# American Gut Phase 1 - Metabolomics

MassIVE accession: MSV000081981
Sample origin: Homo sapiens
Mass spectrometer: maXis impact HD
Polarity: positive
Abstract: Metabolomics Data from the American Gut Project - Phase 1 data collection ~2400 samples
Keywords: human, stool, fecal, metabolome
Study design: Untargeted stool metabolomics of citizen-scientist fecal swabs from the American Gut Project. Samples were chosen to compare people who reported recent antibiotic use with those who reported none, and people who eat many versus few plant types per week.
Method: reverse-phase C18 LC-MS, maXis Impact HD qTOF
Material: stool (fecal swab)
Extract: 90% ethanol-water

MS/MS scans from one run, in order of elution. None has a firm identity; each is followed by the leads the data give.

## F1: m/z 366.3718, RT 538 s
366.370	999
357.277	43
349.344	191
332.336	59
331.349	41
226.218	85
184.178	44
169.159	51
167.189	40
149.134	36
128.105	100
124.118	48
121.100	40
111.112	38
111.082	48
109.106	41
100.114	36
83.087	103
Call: Probably FA 24:1 amide, C24H47NO, as [M+H]+.

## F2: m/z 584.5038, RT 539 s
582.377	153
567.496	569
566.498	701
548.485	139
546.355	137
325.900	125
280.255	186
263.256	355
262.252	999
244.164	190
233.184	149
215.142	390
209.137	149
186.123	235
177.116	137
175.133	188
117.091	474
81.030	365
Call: Tentatively the lipid Cer 38:6;O2 (C38H65NO3, [M+H]+).
Peak assignments: 117.091 C6H13O2+ | 175.133 C9H19O3+ | 215.142 C15H19O+ | 262.252 C18H32N+ | 548.485 C38H62NO+

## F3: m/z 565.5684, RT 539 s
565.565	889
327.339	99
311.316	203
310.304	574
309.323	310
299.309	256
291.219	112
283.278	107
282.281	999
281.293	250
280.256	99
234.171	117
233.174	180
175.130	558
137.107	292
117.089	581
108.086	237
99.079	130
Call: Composition C36H73N2O2+; not identified further.

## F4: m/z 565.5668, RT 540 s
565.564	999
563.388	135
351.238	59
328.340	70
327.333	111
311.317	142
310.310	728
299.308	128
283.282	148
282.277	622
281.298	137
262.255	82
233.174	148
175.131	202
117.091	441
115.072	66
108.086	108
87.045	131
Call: [M+H]+ of C36H72N2O2; probably N-[2-(hexadecanoylamino)ethyl]octadecanamide, CCCCCCCCCCCCCCCCCC(=O)NCCNC(=O)CCCCCCCCCCCCCCC or a near isomer.
Peak assignments: 117.091 C6H13O2+ | 282.277 C18H36NO+ | 310.310 C20H40NO+ | 327.333 C20H43N2O+ | 565.564 C36H73N2O2+ (precursor)
Structure candidates for C36H72N2O2 [M+H]+, most likely first: N-[2-(hexadecanoylamino)ethyl]octadecanamide, CCCCCCCCCCCCCCCCCC(=O)NCCNC(=O)CCCCCCCCCCCCCCC (75%) | something else (25%)

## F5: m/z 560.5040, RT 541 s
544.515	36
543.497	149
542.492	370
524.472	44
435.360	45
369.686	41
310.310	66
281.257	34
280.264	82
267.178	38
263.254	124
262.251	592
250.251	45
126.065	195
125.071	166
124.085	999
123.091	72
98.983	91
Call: Ion formula probably C36H66NO3+. Some main peaks are unassigned, so the spectrum may be mixed.

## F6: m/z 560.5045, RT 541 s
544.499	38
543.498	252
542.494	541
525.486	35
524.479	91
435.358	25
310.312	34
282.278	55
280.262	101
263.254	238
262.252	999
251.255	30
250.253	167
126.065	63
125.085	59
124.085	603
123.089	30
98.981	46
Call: Ion formula probably C36H66NO3+.
Peak assignments: 250.253 C17H32N+ | 262.252 C18H32N+ | 280.262 C18H34NO+ | 282.278 C18H36NO+ | 524.479 C36H62NO+ | 542.494 C36H64NO2+

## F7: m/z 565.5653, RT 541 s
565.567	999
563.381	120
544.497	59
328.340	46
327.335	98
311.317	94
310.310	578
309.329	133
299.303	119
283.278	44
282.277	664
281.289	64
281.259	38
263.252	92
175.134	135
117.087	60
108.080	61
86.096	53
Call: Ion formula probably C36H73N2O2+.
Peak assignments: 86.096 C5H12N+ | 108.080 C7H10N+ | 281.259 C17H33N2O+ | 282.277 C18H36NO+ | 299.303 C18H39N2O+ | 310.310 C20H40NO+ | 327.335 C20H43N2O+ | 565.567 C36H73N2O2+ (precursor)
Structure candidates for C36H72N2O2 [M+H]+, most likely first: N-[2-(hexadecanoylamino)ethyl]octadecanamide, CCCCCCCCCCCCCCCCCC(=O)NCCNC(=O)CCCCCCCCCCCCCCC (21%) | N-[4-(hexadecanoylamino)butyl]hexadecanamide, CCCCCCCCCCCCCCCC(=O)NCCCCNC(=O)CCCCCCCCCCCCCCC (12%) | something else (67%)

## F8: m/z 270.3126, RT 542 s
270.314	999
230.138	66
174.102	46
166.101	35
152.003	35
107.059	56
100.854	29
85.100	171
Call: Ion formula probably C18H40N+. This scan alone may not settle the call.

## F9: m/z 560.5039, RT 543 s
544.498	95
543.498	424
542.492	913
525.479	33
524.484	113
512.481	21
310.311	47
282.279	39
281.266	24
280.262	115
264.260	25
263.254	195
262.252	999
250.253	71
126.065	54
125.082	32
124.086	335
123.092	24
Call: Ion formula probably C36H66NO3+.
Peak assignments: 250.253 C17H32N+ | 262.252 C18H32N+ | 280.262 C18H34NO+ | 310.311 C20H40NO+ | 524.484 C36H62NO+ | 542.492 C36H64NO2+

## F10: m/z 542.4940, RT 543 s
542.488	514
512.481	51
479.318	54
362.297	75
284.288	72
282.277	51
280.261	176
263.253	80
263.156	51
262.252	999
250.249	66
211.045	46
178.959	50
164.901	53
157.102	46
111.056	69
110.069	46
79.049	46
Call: Fragments with one fitting formula: 111.056 C5H7N2O+. Ranked ion formulas (unconfirmed): C36H64NO2+ 0.40.

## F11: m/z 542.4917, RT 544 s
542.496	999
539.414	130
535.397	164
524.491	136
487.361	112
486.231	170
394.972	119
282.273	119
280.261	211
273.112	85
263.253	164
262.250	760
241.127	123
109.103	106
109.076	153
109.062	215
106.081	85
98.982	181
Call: Ion formula probably C36H64NO2+.

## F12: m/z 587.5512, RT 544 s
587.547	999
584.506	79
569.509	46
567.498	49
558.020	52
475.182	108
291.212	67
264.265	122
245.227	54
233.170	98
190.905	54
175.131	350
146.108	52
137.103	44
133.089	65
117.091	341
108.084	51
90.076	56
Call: Ion formula probably C36H72N2NaO2+. This ion alone may not settle the call.
Peak assignments: 117.091 C6H13O2+ | 137.103 C6H14N2Na+ | 245.227 C18H29+ | 587.547 C36H72N2NaO2+ (precursor)

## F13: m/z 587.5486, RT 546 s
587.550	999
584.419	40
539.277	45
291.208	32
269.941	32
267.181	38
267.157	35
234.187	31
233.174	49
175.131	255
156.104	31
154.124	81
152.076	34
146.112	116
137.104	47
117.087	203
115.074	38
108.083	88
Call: Ion formula probably C36H72N2NaO2+. This ion alone may not settle the call.

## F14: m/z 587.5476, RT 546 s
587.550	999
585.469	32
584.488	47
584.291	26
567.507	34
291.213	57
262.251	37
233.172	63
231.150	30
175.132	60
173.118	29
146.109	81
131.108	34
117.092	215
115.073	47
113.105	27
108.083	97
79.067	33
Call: Ion formula probably C36H72N2NaO2+. This ion alone may not settle the call.

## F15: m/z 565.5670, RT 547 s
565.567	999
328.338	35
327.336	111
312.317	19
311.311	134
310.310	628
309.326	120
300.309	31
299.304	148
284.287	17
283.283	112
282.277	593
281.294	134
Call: [M+H]+ of C36H72N2O2; probably N-[2-(hexadecanoylamino)ethyl]octadecanamide, CCCCCCCCCCCCCCCCCC(=O)NCCNC(=O)CCCCCCCCCCCCCCC or a near isomer. Likely class: Fatty Acyls.
Peak assignments: 281.294 C18H37N2+ | 282.277 C18H36NO+ | 299.304 C18H39N2O+ | 309.326 C20H41N2+ | 310.310 C20H40NO+ | 327.336 C20H43N2O+ | 565.567 C36H73N2O2+ (precursor)
Structure candidates for C36H72N2O2 [M+H]+, most likely first: N-[2-(hexadecanoylamino)ethyl]octadecanamide, CCCCCCCCCCCCCCCCCC(=O)NCCNC(=O)CCCCCCCCCCCCCCC (73%) | something else (27%)

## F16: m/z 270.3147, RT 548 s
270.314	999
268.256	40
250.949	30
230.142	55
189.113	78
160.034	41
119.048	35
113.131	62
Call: Ion formula probably C18H40N+.

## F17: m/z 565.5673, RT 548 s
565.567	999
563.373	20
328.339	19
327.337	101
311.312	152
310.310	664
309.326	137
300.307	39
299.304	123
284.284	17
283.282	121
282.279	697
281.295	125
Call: [M+H]+ of C36H72N2O2; probably N-[2-(hexadecanoylamino)ethyl]octadecanamide, CCCCCCCCCCCCCCCCCC(=O)NCCNC(=O)CCCCCCCCCCCCCCC or a near isomer. Likely class: Fatty Acyls.
Peak assignments: 281.295 C18H37N2+ | 282.279 C18H36NO+ | 299.304 C18H39N2O+ | 309.326 C20H41N2+ | 310.310 C20H40NO+ | 327.337 C20H43N2O+ | 565.567 C36H73N2O2+ (precursor)
Structure candidates for C36H72N2O2 [M+H]+, most likely first: N-[2-(hexadecanoylamino)ethyl]octadecanamide, CCCCCCCCCCCCCCCCCC(=O)NCCNC(=O)CCCCCCCCCCCCCCC (73%) | something else (27%)

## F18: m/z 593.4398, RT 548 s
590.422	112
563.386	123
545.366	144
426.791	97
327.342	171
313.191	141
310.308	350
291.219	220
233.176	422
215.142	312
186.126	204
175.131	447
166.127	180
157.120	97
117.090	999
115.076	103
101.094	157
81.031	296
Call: Tentatively the lipid HexCer 24:1;O3 (C30H57NO9, [M+NH4]+). This scan alone may not settle the call.
Peak assignments: 115.076 C6H11O2+ | 117.090 C6H13O2+ | 157.120 C9H17O2+ | 175.131 C9H19O3+ | 186.126 C13H16N+ | 215.142 C15H19O+ | 310.308 C20H40NO+ | 563.386 C28H55N2O9+

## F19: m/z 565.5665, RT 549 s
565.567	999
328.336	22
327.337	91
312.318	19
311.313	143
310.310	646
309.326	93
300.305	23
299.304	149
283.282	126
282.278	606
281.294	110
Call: [M+H]+ of C36H72N2O2; probably N-[2-(hexadecanoylamino)ethyl]octadecanamide, CCCCCCCCCCCCCCCCCC(=O)NCCNC(=O)CCCCCCCCCCCCCCC or a near isomer. Likely class: Fatty Acyls.
Peak assignments: 281.294 C18H37N2+ | 282.278 C18H36NO+ | 299.304 C18H39N2O+ | 309.326 C20H41N2+ | 310.310 C20H40NO+ | 327.337 C20H43N2O+ | 565.567 C36H73N2O2+ (precursor)
Structure candidates for C36H72N2O2 [M+H]+, most likely first: N-[2-(hexadecanoylamino)ethyl]octadecanamide, CCCCCCCCCCCCCCCCCC(=O)NCCNC(=O)CCCCCCCCCCCCCCC (73%) | something else (27%)

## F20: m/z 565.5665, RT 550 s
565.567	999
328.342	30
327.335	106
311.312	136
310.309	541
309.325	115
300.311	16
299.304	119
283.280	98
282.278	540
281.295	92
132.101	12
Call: [M+H]+ of C36H72N2O2; probably N-[2-(hexadecanoylamino)ethyl]octadecanamide, CCCCCCCCCCCCCCCCCC(=O)NCCNC(=O)CCCCCCCCCCCCCCC or a near isomer. Likely class: Fatty Acyls.
Peak assignments: 281.295 C18H37N2+ | 282.278 C18H36NO+ | 299.304 C18H39N2O+ | 309.325 C20H41N2+ | 310.309 C20H40NO+ | 327.335 C20H43N2O+ | 565.567 C36H73N2O2+ (precursor)
Structure candidates for C36H72N2O2 [M+H]+, most likely first: N-[2-(hexadecanoylamino)ethyl]octadecanamide, CCCCCCCCCCCCCCCCCC(=O)NCCNC(=O)CCCCCCCCCCCCCCC (73%) | something else (27%)

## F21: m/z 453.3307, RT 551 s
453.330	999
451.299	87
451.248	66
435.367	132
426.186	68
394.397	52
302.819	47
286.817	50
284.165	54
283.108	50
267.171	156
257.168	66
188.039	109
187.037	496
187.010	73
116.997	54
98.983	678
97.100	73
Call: Ion formula probably C30H45O3+. This scan alone may not settle the call.

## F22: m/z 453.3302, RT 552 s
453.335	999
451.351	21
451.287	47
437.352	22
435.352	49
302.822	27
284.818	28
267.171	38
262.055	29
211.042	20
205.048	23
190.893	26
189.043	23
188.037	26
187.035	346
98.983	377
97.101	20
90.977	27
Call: Ion formula probably C30H45O3+. This scan alone may not settle the call.

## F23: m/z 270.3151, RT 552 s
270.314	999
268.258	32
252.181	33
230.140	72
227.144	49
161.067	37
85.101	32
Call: Ion formula probably C18H40N+.

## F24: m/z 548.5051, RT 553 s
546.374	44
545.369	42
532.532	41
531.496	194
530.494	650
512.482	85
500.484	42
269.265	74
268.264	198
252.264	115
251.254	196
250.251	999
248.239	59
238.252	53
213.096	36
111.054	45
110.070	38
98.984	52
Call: Ion C35H66NO3+, likely [M+H]+ of C35H65NO3; structure open.
Peak assignments: 238.252 C16H32N+ | 250.251 C17H32N+ | 268.264 C17H34NO+ | 500.484 C34H62NO+ | 512.482 C35H62NO+ | 530.494 C35H64NO2+

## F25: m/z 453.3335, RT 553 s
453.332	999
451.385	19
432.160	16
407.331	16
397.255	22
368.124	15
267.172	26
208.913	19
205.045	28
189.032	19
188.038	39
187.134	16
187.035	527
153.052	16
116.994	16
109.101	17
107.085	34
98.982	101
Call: Composition C30H45O3+; not identified further. This scan alone may not settle the call.
